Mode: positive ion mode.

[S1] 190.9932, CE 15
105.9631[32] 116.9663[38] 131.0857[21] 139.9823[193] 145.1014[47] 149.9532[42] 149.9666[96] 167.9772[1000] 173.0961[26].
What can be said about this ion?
Reads as inorganic or metal-containing ion. Confidence 0.80.

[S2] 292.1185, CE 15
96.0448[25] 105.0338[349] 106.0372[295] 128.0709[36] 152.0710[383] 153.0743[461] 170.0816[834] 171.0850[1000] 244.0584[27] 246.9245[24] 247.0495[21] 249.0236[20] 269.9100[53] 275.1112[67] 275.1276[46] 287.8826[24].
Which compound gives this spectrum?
By mass alone: 170.0816 C8H12NO3+, 152.0710 C8H10NO2+.

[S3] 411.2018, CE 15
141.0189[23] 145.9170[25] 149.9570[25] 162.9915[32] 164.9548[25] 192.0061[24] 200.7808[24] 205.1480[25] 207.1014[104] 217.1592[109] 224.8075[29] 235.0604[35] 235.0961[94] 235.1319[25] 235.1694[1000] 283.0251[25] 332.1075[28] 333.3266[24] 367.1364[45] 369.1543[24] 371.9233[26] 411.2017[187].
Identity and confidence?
Losses from the precursor: C6H8O6 to 235.1694. Tentative formulas, best first: C21H31O8+ (47% of fragment height).

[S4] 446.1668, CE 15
67.0722[35] 74.0789[22] 74.9914[44] 82.9046[42] 104.9239[41] 111.0750[36] 117.0491[39] 118.8527[41] 148.1865[41] 149.8762[43] 161.0959[90][C11H13O+] 206.0854[34] 207.1018[1000][C12H15O3+] 218.7560[36] 225.1121[164][C12H17O4+] 235.0272[41] 253.1072[250][C13H17O5+] 270.1338[729][C13H20NO5+] 271.1176[156][C13H19O6+] 278.7165[35] 331.2640[41] 400.8347[40] 404.8396[54] 424.4410[42] 428.1383[127] 446.1728[227].
What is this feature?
Composition C19H28NO11+; not identified further. A better scan would help confirm this. Confidence 0.97.

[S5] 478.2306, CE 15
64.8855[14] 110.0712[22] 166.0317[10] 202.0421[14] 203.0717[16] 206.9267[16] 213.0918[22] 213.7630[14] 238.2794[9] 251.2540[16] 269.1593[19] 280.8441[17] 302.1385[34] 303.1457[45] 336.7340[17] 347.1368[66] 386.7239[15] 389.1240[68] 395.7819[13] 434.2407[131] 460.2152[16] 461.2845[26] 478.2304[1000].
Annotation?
Losses from the precursor: CO2 to 434.2407. By mass alone: 110.0712 C5H8N3+. Commonly read as 110.0712 (histidine immonium), though other structures fit.

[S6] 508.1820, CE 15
297.1127[521][C18H17O4+] 315.1233[1000][C18H19O5+] 332.1182[22] 350.1277[59] 392.1392[36] 448.1291[29].
Which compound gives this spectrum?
Likely formula C24H26O11 ([M+NH4]+, ion C24H30NO11+). Confidence 0.86.

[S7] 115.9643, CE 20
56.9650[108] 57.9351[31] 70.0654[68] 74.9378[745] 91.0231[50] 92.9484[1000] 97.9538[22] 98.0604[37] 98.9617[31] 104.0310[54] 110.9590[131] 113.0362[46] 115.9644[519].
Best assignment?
Reads as inorganic or metal-containing ion. Confidence 0.80.

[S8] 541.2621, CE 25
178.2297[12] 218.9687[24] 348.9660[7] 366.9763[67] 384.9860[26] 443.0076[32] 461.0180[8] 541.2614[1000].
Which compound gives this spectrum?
Ion formula probably C22H46KO12+. Another ion of the same compound would help confirm this.

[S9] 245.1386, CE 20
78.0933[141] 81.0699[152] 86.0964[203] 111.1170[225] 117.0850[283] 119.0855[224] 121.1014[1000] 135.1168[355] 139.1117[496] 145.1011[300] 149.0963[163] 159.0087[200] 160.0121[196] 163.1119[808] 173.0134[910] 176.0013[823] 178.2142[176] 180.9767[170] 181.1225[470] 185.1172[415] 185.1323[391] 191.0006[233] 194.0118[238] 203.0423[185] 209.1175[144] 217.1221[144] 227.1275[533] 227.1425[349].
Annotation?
Losses from the precursor: H2O to 227.1275, 2 H2O to 209.1175, C2H4O2 to 185.1172, CH2O2 + H2O to 181.1225. By mass alone: 139.1117 C9H15O+, 135.1168 C10H15+, 121.1014 C9H13+, 111.1170 C8H15+, 86.0964 C5H12N+, 81.0699 C6H9+. Commonly read as 86.0964 (leucine or isoleucine immonium), though other structures fit.

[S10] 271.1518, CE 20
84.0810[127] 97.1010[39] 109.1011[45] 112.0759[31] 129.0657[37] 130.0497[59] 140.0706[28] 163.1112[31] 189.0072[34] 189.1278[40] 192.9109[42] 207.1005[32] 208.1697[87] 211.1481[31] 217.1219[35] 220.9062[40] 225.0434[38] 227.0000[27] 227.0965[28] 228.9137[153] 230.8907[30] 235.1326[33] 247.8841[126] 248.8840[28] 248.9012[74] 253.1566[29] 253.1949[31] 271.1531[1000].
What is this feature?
By mass alone: 112.0759 C6H10NO+, 109.1011 C8H13+, 97.1010 C7H13+, 84.0810 C5H10N+. Commonly read as 84.0810 (lysine or pipecolate immonium), though other structures fit.

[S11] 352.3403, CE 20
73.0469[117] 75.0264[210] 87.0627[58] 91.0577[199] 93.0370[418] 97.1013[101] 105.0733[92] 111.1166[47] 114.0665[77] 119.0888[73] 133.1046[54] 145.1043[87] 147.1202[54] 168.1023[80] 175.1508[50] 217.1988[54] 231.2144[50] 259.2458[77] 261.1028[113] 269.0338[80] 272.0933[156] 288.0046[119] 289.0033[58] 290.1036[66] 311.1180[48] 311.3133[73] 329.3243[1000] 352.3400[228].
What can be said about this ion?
By mass alone: 114.0665 C4H8N3O+, 97.1013 C7H13+.

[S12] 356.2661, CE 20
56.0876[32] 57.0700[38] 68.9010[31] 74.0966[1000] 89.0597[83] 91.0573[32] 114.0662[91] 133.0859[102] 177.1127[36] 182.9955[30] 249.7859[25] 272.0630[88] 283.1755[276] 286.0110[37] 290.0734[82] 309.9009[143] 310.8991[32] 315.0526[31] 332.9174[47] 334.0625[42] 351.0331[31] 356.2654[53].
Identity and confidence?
By mass alone: 133.0859 C6H13O3+, 114.0662 C4H8N3O+, 89.0597 C4H9O2+, 74.0966 C4H12N+.

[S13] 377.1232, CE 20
54.0181[22] 118.9386[21] 125.0233[34] 155.8818[22] 171.0805[1000][C12H11O+] 201.0529[28] 217.0858[24] 299.1650[40] 300.3112[23] 311.1650[38] 317.0686[24] 318.0321[27] 323.1643[33] 329.1754[22] 335.0367[48] 335.0809[31] 336.0372[31] 341.1737[21] 347.1862[24] 354.0496[26] 357.3603[21] 359.1868[42] 361.8391[22] 377.1230[63][C19H21O8+ (precursor)].
What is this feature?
Ion formula probably C19H21O8+. Confidence 0.54.

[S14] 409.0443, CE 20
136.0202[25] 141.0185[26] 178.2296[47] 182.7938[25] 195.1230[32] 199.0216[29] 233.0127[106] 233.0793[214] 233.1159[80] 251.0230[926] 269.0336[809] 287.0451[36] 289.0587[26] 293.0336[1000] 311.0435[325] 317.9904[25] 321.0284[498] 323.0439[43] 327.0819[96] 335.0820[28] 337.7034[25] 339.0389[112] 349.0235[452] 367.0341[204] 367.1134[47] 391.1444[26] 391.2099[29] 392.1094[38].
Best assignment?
Losses from the precursor: C2H2O to 367.0341, C2H4O2 to 349.0235, C6H8O6 to 233.0127.

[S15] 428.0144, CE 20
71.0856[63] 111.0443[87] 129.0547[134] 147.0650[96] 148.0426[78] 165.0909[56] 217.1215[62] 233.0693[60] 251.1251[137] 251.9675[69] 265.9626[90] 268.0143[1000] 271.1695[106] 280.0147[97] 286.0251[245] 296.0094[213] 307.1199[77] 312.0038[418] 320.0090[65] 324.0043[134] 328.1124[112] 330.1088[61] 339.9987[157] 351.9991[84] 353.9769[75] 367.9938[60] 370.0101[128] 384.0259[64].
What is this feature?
By mass alone: 129.0547 C6H9O3+, 111.0443 C6H7O2+, 71.0856 C5H11+.

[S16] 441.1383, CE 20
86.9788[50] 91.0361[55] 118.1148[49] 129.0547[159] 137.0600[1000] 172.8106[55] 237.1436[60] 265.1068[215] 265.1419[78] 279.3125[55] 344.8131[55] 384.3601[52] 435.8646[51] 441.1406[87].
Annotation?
Losses from the precursor: C6H8O6 to 265.1068. By mass alone: 137.0600 C8H9O2+, 129.0547 C6H9O3+. Tentative formulas, best first: C18H26NaO11+ (51% of fragment height).

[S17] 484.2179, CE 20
102.0914[25] 114.0661[40] 308.1188[25] 308.1859[1000][C17H26NO4+] 326.9950[31].
Best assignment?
Likely formula C23H33NO10 ([M+H]+, ion C23H34NO10+). A better scan would help confirm this. Confidence 0.90.
Structure candidates for C23H33NO10 [M+H]+, most likely first: COc1cc(CCCCC(=O)N2CCC(O)CC2)ccc1OC1OC(C(=O)O)C(O)C(O)C1O (in silico), p=0.10; none of these, p=0.90

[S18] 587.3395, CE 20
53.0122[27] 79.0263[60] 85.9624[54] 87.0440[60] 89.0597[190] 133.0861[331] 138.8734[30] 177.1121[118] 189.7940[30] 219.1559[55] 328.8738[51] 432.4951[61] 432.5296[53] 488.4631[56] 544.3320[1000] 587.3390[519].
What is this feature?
By mass alone: 133.0861 C6H13O3+, 89.0597 C4H9O2+, 87.0440 C4H7O2+. Commonly read as 133.0861 (polyethylene glycol unit), 89.0597 (polyethylene glycol unit), though other structures fit.

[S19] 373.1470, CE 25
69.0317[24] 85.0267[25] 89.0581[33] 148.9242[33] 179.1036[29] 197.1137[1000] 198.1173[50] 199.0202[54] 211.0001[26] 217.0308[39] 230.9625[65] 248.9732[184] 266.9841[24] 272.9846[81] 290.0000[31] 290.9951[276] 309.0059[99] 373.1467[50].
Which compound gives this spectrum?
Ion formula probably C15H26NaO9+.

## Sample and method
Study organism: Homo sapiens
Title: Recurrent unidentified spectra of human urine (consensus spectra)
